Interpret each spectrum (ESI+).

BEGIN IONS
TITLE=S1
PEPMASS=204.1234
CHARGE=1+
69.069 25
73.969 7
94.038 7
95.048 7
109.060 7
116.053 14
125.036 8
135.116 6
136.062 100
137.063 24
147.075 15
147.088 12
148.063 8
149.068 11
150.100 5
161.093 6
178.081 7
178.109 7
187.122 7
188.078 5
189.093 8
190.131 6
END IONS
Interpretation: Likely formula C10H13N5 ([M+H]+, ion C10H14N5+). Elutes at 1.7 min.
Peaks: 69.069 = C5H9+; 136.062 = C5H6N5+; 178.109 = C8H12N5+
Structure candidates for C10H13N5 [M+H]+, most likely first: 21% CC(C)=CCn1cnc2ncnc-2c1N; 19% Triacanthine, CC(C)=CCn1cnc(N)c2ncnc1-2; 60% none of these

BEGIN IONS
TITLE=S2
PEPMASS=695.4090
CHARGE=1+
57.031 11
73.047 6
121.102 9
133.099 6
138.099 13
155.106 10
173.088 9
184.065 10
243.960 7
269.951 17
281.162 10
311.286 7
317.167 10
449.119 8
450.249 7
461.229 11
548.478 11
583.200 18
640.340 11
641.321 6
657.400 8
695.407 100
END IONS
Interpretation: Low-mass fragments fit 121.102 C9H13+. No confident formula. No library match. Elutes at 2.7 min.

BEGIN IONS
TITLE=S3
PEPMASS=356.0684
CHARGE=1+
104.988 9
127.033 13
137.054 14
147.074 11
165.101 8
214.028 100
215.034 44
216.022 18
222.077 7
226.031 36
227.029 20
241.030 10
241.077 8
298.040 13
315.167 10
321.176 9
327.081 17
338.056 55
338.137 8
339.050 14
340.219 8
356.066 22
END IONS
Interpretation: Mass differences fit H2O to 338.056. Tentative formulas, best first: C17H14N3O4S+ (68% of fragment height). If right, neutral C17H13N3O4S, [M+H]+. If C17H14N3O4S+: assigned ions: 338.056 C17H12N3O3S+, 241.077 C14H13N2S+, 226.031 C13H8NOS+, 216.022 C10H6N3OS+, 127.033 C5H7N2S+. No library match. Elutes at 1.4 min.

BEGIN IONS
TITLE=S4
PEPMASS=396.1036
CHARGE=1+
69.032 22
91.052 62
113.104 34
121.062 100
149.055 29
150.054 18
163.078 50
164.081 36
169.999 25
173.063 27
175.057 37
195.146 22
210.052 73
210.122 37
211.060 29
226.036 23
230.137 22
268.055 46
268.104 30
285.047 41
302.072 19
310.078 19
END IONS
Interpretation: No confident formula. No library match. Elutes at 1.5 min.

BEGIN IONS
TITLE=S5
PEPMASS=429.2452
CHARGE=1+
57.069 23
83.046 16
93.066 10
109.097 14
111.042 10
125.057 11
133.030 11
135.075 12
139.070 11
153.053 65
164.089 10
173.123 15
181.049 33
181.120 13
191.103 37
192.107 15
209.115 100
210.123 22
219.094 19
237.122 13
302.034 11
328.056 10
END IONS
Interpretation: Likely formula C22H36O8 ([M+H]+, ion C22H37O8+). A better scan would help confirm this. Elutes at 1.8 min.
Peaks: 57.069 = C4H9+; 153.053 = C8H9O3+; 181.049 = C9H9O4+; 181.120 = C11H17O2+; 209.115 = C12H17O3+

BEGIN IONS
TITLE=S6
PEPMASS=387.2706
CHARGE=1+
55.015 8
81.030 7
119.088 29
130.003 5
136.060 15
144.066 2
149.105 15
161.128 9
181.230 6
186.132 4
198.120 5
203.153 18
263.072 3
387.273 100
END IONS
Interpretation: Composition C19H40NaO6+; not identified further. Another ion of the same compound would help confirm this. Elutes at 2.2 min.

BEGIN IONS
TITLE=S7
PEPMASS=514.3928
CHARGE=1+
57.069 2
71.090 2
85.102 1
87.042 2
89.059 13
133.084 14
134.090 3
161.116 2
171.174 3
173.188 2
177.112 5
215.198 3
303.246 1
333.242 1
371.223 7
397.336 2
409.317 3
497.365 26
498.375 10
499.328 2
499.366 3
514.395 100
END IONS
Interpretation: Tentatively CCCCCCCCCOCCOCCOCCOCCOCCOCCOCCOCCO (C25H52O9, [M+NH4]+). Elutes at 2.2 min.
Peaks: 57.069 = C4H9+; 85.102 = C6H13+; 89.059 = C4H9O2+; 133.084 = C6H13O3+; 161.116 = C8H17O3+; 171.174 = C11H23O+; 173.188 = C11H25O+; 177.112 = C8H17O4+; 371.223 = C16H35O9+; 409.317 = C21H45O7+; 497.365 = C25H53O9+; 514.395 = precursor
Structure candidates for C25H52O9 [M+NH4]+, most likely first: 51% CCCCCCCCCOCCOCCOCCOCCOCCOCCOCCOCCO; 49% none of these

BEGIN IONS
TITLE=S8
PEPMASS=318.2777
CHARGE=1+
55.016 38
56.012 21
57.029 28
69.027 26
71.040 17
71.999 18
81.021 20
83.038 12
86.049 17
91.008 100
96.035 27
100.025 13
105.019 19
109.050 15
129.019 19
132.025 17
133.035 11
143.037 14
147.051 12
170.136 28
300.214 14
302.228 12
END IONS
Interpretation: Composition C21H36NO+; not identified further. A better scan would help confirm this. Some main peaks are unassigned, so the spectrum may be mixed. Elutes at 2.2 min.

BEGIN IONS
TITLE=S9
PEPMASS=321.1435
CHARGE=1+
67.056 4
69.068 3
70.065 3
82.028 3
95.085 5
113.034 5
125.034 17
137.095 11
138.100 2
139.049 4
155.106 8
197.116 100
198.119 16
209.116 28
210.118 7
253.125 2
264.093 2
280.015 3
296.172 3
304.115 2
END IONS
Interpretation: Tentative formulas, best first: C16H21N2O5+ (75% of fragment height); C13H25N2O5S+ (82% of fragment height). If right, neutral C16H20N2O5, [M+H]+. If C16H21N2O5+: fragment formulas: 209.116 C12H17O3+, 197.116 C11H17O3+, 155.106 C9H15O2+, 139.049 C6H7N2O2+, 137.095 C9H13O+, 125.034 C5H5N2O2+, 113.034 C4H5N2O2+, 95.085 C7H11+. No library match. Elutes at 1.7 min.

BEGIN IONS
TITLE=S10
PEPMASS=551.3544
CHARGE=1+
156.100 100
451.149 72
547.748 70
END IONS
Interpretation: Best ion formula, uncertain: C29H52NaO8+. Another ion of the same compound would help confirm this. Elutes at 2.5 min.

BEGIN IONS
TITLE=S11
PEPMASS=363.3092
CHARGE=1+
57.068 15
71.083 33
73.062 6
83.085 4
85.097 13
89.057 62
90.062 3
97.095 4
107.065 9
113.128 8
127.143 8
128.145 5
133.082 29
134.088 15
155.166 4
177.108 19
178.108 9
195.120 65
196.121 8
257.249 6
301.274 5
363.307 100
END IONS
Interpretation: Composition C20H43O5+; not identified further. A better scan would help confirm this. Some main peaks are unassigned, so the spectrum may be mixed. Elutes at 2.6 min.

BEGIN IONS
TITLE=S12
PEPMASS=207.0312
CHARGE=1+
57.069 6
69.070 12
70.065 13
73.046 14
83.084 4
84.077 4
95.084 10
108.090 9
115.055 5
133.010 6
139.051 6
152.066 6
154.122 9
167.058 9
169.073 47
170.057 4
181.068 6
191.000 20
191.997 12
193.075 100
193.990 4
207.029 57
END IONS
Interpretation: Low-mass fragments fit 69.070 C5H9+, 57.069 C4H9+. No confident formula. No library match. Elutes at 1.9 min.

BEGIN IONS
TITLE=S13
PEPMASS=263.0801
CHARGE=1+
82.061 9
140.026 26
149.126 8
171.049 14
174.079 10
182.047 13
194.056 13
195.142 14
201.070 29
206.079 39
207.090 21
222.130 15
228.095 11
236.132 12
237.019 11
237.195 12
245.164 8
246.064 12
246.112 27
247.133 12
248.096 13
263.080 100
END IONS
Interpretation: Best ion formula, uncertain: C14H12N2NaO2+. Another ion of the same compound would help confirm this. Elutes at 1.6 min.

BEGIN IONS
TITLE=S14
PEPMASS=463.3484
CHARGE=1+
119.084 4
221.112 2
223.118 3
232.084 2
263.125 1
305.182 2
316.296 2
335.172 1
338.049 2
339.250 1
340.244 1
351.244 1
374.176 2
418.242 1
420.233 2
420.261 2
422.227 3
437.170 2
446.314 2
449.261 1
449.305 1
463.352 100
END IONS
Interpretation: Best ion formula, uncertain: C25H48N2NaO4+. Another ion of the same compound would help confirm this. Elutes at 2.0 min.

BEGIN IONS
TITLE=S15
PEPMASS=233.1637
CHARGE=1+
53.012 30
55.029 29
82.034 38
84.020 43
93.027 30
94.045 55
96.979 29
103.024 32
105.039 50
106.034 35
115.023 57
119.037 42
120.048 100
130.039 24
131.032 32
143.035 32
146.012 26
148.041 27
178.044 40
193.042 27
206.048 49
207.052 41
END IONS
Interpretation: Best ion formula, uncertain: C14H21N2O+. May be an in-source fragment. Some main peaks are unassigned, so the spectrum may be mixed. Elutes at 1.5 min.

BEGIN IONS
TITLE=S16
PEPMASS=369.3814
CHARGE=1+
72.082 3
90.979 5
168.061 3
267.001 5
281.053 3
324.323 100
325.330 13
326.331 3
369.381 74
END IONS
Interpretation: [M+H]+ of C23H48N2O; probably Stearamidopropyl dimethylamine, CCCCCCCCCCCCCCCCCC(=O)NCCCN(C)C or a near isomer. Elutes at 3.0 min.
Peaks: 324.323 = C21H42NO+; 369.381 = precursor
Structure candidates for C23H48N2O [M+H]+, most likely first: 77% Stearamidopropyl dimethylamine, CCCCCCCCCCCCCCCCCC(=O)NCCCN(C)C; 3% N-[3-(dimethylamino)propyl]-16-methylheptadecanamide, CC(C)CCCCCCCCCCCCCCC(=O)NCCCN(C)C; 20% none of these

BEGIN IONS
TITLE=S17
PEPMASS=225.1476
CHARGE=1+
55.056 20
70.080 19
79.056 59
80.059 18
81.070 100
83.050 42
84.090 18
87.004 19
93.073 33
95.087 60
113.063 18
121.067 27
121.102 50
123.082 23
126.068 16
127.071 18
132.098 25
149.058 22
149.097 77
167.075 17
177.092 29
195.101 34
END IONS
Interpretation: Best ion formula, uncertain: C13H21O3+. Elutes at 2.0 min.

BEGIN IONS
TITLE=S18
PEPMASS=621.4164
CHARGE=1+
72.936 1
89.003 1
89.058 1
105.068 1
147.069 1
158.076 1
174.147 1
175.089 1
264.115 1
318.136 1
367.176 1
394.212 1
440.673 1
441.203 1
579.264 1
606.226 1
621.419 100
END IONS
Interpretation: Best ion formula, uncertain: C30H62NaO11+. Another ion of the same compound would help confirm this. Elutes at 2.3 min.

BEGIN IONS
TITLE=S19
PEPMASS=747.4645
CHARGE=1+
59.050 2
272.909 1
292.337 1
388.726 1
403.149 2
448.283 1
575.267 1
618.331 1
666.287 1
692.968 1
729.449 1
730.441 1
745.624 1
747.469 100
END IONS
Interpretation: Composition C40H68NaO11+; not identified further. A better scan would help confirm this. Elutes at 2.7 min.

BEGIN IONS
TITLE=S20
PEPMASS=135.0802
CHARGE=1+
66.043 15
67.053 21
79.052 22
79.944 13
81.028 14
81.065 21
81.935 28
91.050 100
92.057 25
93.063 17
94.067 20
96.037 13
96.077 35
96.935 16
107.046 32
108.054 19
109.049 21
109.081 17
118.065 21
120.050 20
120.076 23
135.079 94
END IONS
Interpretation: Best ion formula, uncertain: C9H11O+. Some main peaks are unassigned, so the spectrum may be mixed. Elutes at 1.6 min.

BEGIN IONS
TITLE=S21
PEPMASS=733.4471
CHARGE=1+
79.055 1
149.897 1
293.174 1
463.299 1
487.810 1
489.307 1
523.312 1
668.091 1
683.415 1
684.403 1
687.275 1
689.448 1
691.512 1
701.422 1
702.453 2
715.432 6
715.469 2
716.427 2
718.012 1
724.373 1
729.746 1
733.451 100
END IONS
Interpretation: Mass differences fit H2O to 715.432. Low-mass fragments fit 79.055 C6H7+. No confident formula. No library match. Elutes at 3.1 min.

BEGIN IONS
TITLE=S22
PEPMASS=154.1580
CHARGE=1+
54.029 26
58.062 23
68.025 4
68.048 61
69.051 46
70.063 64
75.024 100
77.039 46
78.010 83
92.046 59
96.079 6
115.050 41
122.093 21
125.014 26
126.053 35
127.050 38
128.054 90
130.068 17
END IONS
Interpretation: Best ion formula, uncertain: C10H20N+. Some main peaks are unassigned, so the spectrum may be mixed. Elutes at 1.4 min.

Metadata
Source: Antarctic bacteria
Mass spectrometer: Agilent QTOF
Study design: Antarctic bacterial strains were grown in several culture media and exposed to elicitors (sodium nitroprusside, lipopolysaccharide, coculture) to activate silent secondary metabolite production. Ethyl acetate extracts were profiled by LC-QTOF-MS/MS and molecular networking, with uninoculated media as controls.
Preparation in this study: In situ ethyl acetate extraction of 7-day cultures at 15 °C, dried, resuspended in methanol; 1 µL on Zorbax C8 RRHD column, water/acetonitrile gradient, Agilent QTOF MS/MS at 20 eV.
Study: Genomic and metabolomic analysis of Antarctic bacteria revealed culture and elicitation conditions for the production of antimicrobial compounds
Tags: Metabolome, Antarctic, Bacteria
Repository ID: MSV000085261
